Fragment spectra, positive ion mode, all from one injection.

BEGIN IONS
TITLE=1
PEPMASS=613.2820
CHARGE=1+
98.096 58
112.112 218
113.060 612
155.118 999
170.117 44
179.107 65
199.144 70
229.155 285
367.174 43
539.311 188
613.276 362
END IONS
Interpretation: Candidate ion formulas, none certain: C26H49N2O10S2+ 0.12. By mass alone: 155.118 C8H15N2O+, 113.060 C6H9O2+, 112.112 C7H14N+, 98.096 C6H12N+. Observed at 4.5 min.

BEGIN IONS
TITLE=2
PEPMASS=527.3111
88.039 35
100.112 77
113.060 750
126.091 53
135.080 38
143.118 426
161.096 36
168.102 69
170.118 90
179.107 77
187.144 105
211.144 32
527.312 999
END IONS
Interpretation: Candidate ion formulas, none certain: C30H43N2O6+ 0.59. If C30H43N2O6+: peaks explained: 211.144 C11H19N2O2+, 187.144 C9H19N2O2+, 179.107 C11H15O2+, 170.118 C9H16NO2+, 168.102 C9H14NO2+, 161.096 C11H13O+, 143.118 C7H15N2O+, 135.080 C9H11O+, 126.091 C7H12NO+, 113.060 C6H9O2+, 100.112 C6H14N+, 88.039 C3H6NO2+. Observed at 4.4 min.

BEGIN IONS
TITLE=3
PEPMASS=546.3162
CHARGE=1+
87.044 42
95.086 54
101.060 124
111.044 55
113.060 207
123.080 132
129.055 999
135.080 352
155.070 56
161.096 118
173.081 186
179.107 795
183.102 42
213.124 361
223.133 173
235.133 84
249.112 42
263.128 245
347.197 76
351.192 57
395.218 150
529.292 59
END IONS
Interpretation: Tentative composition C29H44N3O7+. Observed at 4.8 min.
Assigned peaks: 87.044 = C4H7O2+; 95.086 = C7H11+; 101.060 = C5H9O2+; 111.044 = C6H7O2+; 113.060 = C6H9O2+; 123.080 = C8H11O+; 129.055 = C6H9O3+; 135.080 = C9H11O+; 155.070 = C8H11O3+; 161.096 = C11H13O+; 173.081 = C8H13O4+; 179.107 = C11H15O2+; 183.102 = C10H15O3+; 223.133 = C13H19O3+; 235.133 = C14H19O3+; 249.112 = C14H17O4+; 263.128 = C15H19O4+; 347.197 = C19H27N2O4+; 351.192 = C18H27N2O5+; 395.218 = C20H31N2O6+; 529.292 = C29H41N2O7+

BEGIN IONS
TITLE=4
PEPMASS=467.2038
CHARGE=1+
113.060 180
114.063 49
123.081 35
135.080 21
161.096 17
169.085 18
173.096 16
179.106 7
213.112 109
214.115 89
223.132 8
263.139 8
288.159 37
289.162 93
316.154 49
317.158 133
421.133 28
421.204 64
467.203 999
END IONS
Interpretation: C25H32NaO7+; most likely C25H32O7 as [M+Na]+. No structure assigned. Another ion of the same compound would help confirm this. Observed at 4.6 min.
Assigned peaks: 113.060 = C6H9O2+; 123.081 = C8H11O+; 135.080 = C9H11O+; 161.096 = C11H13O+; 169.085 = C9H13O3+; 173.096 = C12H13O+; 179.106 = C11H15O2+; 213.112 = C11H17O4+; 223.132 = C13H19O3+; 467.203 = C25H32NaO7+ precursor

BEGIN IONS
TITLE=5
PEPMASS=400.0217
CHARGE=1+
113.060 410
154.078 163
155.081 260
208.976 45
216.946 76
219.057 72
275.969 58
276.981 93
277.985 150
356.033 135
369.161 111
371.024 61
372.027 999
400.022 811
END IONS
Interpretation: Mass differences fit CO to 372.027, CO2 to 356.033. By mass alone: 113.060 C6H9O2+. Observed at 4.7 min.

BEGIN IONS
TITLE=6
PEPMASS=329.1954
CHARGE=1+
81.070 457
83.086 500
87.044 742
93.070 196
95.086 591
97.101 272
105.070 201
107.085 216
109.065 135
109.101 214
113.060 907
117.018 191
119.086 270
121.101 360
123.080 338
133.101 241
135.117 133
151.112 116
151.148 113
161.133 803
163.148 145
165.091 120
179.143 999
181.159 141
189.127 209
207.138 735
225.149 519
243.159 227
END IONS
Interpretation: Tentative composition C17H29O6+. Observed at 4.6 min.
Assigned peaks: 81.070 = C6H9+; 83.086 = C6H11+; 87.044 = C4H7O2+; 93.070 = C7H9+; 95.086 = C7H11+; 97.101 = C7H13+; 105.070 = C8H9+; 107.085 = C8H11+; 109.065 = C7H9O+; 109.101 = C8H13+; 113.060 = C6H9O2+; 117.018 = C4H5O4+; 119.086 = C9H11+; 121.101 = C9H13+; 123.080 = C8H11O+; 133.101 = C10H13+; 135.117 = C10H15+; 151.112 = C10H15O+; 151.148 = C11H19+; 161.133 = C12H17+; 163.148 = C12H19+; 165.091 = C10H13O2+; 179.143 = C12H19O+; 181.159 = C12H21O+; 207.138 = C13H19O2+; 225.149 = C13H21O3+; 243.159 = C13H23O4+

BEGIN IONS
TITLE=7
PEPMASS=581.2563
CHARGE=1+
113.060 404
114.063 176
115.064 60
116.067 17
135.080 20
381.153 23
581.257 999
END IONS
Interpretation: Tentative composition C27H42NaO12+. Observed at 4.9 min.
Assigned peaks: 113.060 = C6H9O2+; 135.080 = C9H11O+; 581.257 = C27H42NaO12+ precursor

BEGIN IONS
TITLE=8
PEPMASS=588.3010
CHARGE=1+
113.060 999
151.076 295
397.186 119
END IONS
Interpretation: Tentative composition C28H46NO12+. Observed at 4.8 min.
Assigned peaks: 113.060 = C6H9O2+; 151.076 = C9H11O2+; 397.186 = C20H29O8+

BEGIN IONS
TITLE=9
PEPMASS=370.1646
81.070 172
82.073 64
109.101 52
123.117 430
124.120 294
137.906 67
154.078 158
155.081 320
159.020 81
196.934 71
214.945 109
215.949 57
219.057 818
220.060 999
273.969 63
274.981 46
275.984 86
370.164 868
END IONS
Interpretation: By mass alone: 123.117 C9H15+, 109.101 C8H13+, 81.070 C6H9+. Observed at 4.7 min.

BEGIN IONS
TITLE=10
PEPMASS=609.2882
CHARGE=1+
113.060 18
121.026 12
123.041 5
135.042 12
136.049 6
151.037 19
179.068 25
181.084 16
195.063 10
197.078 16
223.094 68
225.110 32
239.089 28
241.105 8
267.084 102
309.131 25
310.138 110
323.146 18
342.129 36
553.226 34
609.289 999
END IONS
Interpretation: Candidate ion formulas, none certain: C29H46NaO12+ 0.19. Mass differences fit C4H8 to 553.226. By mass alone: 113.060 C6H9O2+. Observed at 4.9 min.

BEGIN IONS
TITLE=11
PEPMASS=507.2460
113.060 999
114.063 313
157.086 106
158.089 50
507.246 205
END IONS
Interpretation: By mass alone: 157.086 C8H13O3+, 113.060 C6H9O2+. Observed at 4.8 min.

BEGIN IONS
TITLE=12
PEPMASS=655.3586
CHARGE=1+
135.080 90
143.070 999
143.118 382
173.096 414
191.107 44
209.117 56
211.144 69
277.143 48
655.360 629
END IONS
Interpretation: Candidate ion formulas, none certain: C36H51N2O9+ 0.22. By mass alone: 143.118 C7H15N2O+, 143.070 C7H11O3+, 135.080 C9H11O+. Observed at 4.4 min.

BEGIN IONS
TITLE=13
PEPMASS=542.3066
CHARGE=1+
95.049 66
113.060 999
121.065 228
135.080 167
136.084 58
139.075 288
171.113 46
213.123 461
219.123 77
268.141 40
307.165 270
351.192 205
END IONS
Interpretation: Tentative composition C26H44N3O9+. Another ion of the same compound would help confirm this. Observed at 4.6 min.
Assigned peaks: 95.049 = C6H7O+; 113.060 = C6H9O2+; 121.065 = C8H9O+; 135.080 = C9H11O+; 139.075 = C8H11O2+; 171.113 = C8H15N2O2+; 213.123 = C10H17N2O3+; 219.123 = C10H19O5+; 307.165 = C16H23N2O4+; 351.192 = C18H27N2O5+

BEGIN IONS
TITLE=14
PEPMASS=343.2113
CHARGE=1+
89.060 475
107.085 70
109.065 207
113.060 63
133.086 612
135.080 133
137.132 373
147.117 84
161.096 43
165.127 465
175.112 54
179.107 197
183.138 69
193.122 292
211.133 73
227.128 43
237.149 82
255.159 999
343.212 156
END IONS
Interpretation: Tentative composition C18H31O6+. Observed at 4.4 min.
Assigned peaks: 89.060 = C4H9O2+; 107.085 = C8H11+; 109.065 = C7H9O+; 113.060 = C6H9O2+; 133.086 = C6H13O3+; 135.080 = C9H11O+; 137.132 = C10H17+; 147.117 = C11H15+; 161.096 = C11H13O+; 165.127 = C11H17O+; 175.112 = C12H15O+; 179.107 = C11H15O2+; 183.138 = C11H19O2+; 193.122 = C12H17O2+; 211.133 = C12H19O3+; 227.128 = C12H19O4+; 237.149 = C14H21O3+; 255.159 = C14H23O4+; 343.212 = C18H31O6+ precursor

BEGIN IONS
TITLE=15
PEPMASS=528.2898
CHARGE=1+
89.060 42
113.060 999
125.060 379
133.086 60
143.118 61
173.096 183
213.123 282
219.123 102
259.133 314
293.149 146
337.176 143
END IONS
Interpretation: By mass alone: 143.118 C7H15N2O+, 133.086 C6H13O3+, 125.060 C7H9O2+, 113.060 C6H9O2+. Observed at 4.4 min.

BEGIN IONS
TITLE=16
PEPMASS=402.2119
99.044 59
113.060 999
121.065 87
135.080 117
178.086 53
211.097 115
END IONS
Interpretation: Tentative composition C19H32NO8+. Observed at 4.6 min.
Assigned peaks: 99.044 = C5H7O2+; 113.060 = C6H9O2+; 121.065 = C8H9O+; 135.080 = C9H11O+; 178.086 = C10H12NO2+; 211.097 = C11H15O4+

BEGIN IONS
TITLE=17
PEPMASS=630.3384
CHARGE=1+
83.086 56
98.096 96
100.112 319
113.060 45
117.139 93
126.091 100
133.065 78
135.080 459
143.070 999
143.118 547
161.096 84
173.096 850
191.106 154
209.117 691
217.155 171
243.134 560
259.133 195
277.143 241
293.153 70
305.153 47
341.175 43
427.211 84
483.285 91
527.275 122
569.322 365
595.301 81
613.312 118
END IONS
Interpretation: Candidate ion formulas, none certain: C33H48N3O9+ 0.51. If C33H48N3O9+: main product ions: 613.312 C33H45N2O9+, 595.301 C33H43N2O8+, 569.322 C32H45N2O7+, 527.275 C29H39N2O7+, 483.285 C28H39N2O5+, 427.211 C25H31O6+, 341.175 C21H25O4+, 305.153 C21H21O2+, 293.153 C20H21O2+, 277.143 C16H21O4+, 259.133 C16H19O3+, 243.134 C11H19N2O4+, 217.155 C10H21N2O3+, 209.117 C12H17O3+, 191.106 C12H15O2+, 173.096 C12H13O+, 161.096 C11H13O+, 143.118 C7H15N2O+, 143.070 C7H11O3+, 135.080 C9H11O+, 133.065 C9H9O+, 126.091 C7H12NO+, 117.139 C6H17N2+, 113.060 C6H9O2+, 100.112 C6H14N+, 98.096 C6H12N+, 83.086 C6H11+. Mass differences fit NH3 to 613.312. Observed at 4.9 min.

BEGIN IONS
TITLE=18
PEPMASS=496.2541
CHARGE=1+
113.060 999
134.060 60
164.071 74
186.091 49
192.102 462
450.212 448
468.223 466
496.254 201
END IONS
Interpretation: Tentative composition C25H38NO9+. Observed at 4.7 min.
Assigned peaks: 113.060 = C6H9O2+; 134.060 = C8H8NO+; 164.071 = C9H10NO2+; 186.091 = C12H12NO+; 192.102 = C11H14NO2+; 450.212 = C23H32NO8+; 468.223 = C23H34NO9+; 496.254 = C25H38NO9+ precursor

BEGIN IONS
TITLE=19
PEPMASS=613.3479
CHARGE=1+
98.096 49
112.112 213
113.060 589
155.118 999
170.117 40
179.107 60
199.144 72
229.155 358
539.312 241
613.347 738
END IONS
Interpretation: Candidate ion formulas, none certain: C34H49N2O8+ 0.30. By mass alone: 155.118 C8H15N2O+, 113.060 C6H9O2+, 112.112 C7H14N+. Observed at 4.5 min.

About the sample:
Sample origin: Homo sapiens
Acquired on: Q Exactive
Preparation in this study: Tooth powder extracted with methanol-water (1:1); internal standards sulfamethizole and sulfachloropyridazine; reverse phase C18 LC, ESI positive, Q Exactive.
This injection: clinical group: no disease reported; material: tooth powder; extract: methanol-water (1:1); method: C18 reverse phase, ESI positive, Q Exactive
Project: phase2 1000 teeth
